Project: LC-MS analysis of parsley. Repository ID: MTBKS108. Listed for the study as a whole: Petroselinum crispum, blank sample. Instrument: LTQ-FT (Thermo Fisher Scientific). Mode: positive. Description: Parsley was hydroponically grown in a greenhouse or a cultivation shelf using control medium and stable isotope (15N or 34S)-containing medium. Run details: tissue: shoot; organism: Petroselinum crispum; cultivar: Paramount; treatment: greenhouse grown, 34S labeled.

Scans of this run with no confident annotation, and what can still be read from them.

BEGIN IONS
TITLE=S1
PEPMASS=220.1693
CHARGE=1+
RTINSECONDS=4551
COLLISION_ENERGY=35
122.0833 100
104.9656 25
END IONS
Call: The ion is C14H22NO+. A better scan would help confirm this. Much of the strong signal is not assigned to this ion. The spectrum may be mixed.

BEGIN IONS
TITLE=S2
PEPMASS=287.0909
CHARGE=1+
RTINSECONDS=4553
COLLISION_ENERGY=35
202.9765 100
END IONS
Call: The ion is C16H15O5+. A better scan would help confirm this. Much of the strong signal is not assigned to this ion.

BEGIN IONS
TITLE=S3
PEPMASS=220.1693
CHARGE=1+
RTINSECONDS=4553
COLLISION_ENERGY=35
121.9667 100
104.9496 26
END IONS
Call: The ion is C14H22NO+. A better scan would help confirm this. Much of the strong signal is not assigned to this ion.

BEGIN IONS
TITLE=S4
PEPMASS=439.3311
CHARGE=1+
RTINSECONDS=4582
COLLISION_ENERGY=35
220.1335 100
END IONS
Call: Ion formula probably C28H43N2O2+. Confidence 0.65.
Assigned peaks: 220.1335 C13H18NO2+

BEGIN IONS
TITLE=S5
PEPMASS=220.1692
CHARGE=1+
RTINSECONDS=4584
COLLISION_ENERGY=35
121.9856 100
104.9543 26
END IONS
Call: The ion is C14H22NO+. A better scan would help confirm this. Much of the strong signal is not assigned to this ion.

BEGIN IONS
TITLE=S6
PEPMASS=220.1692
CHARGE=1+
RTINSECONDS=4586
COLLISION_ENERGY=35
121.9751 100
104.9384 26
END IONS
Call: The ion is C14H22NO+. A better scan would help confirm this. Much of the strong signal is not assigned to this ion.

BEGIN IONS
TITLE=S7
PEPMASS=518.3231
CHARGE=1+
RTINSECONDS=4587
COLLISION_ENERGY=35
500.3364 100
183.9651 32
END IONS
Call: The ion is C26H49NO7P+. A better scan would help confirm this. Much of the strong signal is not assigned to this ion.

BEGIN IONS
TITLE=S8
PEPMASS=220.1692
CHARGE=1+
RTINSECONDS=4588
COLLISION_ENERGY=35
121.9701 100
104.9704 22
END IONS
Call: The ion is C14H22NO+. A better scan would help confirm this. Much of the strong signal is not assigned to this ion.

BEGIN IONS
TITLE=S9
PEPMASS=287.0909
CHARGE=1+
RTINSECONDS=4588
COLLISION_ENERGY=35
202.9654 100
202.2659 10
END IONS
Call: The ion is C16H15O5+. A better scan would help confirm this. Much of the strong signal is not assigned to this ion.

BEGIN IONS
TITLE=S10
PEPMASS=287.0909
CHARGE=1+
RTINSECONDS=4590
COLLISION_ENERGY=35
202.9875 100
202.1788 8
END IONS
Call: The ion is C16H15O5+. A better scan would help confirm this. Much of the strong signal is not assigned to this ion.

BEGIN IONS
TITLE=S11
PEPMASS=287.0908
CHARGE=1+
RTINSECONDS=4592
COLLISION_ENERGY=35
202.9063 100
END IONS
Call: The ion is C16H15O5+. A better scan would help confirm this. Much of the strong signal is not assigned to this ion.

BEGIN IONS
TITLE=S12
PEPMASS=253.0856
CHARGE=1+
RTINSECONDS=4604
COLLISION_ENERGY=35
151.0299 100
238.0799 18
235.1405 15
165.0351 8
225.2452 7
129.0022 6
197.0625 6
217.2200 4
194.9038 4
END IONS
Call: Ion formula probably C16H13O3+. A better scan would help confirm this. Much of the strong signal is not assigned to this ion.

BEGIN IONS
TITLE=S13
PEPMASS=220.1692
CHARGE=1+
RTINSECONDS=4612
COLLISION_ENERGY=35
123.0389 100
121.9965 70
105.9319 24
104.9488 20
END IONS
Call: The ion is C14H22NO+. A better scan would help confirm this. Much of the strong signal is not assigned to this ion.

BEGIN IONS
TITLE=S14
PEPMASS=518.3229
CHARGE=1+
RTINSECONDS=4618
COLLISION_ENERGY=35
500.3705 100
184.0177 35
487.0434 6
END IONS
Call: The ion is C26H49NO7P+. A better scan would help confirm this. Much of the strong signal is not assigned to this ion.

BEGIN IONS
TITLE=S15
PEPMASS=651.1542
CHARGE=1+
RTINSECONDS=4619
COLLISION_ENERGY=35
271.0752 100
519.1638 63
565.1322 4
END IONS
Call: The ion is C29H31O17+. A better scan would help confirm this. Confidence 0.98.
Assigned peaks: 271.0752 C19H11O2+
